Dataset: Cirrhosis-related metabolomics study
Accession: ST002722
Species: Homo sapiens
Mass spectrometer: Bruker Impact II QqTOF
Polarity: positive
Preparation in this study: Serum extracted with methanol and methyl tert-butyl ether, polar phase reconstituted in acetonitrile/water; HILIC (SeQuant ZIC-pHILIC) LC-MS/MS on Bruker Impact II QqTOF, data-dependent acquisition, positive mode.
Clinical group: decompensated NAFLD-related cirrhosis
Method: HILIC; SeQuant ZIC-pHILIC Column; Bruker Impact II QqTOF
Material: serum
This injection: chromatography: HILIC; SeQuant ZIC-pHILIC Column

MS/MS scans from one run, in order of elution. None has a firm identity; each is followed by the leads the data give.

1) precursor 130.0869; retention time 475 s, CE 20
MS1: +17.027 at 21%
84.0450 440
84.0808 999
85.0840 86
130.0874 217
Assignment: [M+H]+ of C6H11NO2; best candidate, uncertain: Pipecolic acid, O=C(O)C1CCCCN1.
Fragment ions: 84.0450: C4H6NO+ (C2H6O lost); 84.0808: C5H10N+ (CH2O2 lost); 130.0874: C6H12NO2+ precursor
Structure candidates for C6H11NO2 [M+H]+, most likely first: Pipecolic acid, O=C(O)C1CCCCN1 0.70; something else 0.30

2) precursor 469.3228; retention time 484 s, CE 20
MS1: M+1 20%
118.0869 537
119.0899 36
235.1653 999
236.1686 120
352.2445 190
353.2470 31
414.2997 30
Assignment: Ion formula probably C20H45N4O8+.
Fragment ions: 118.0869: C5H12NO2+; 235.1653: C10H23N2O4+; 352.2445: C15H34N3O6+ (C5H11NO2 lost)

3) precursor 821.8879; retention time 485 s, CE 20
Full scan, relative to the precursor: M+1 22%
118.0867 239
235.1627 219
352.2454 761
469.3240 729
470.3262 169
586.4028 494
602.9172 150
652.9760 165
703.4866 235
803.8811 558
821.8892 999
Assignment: Mass differences fit H2O to 803.8811. By mass alone: 118.0867 C5H12NO2+. No confident formula. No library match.
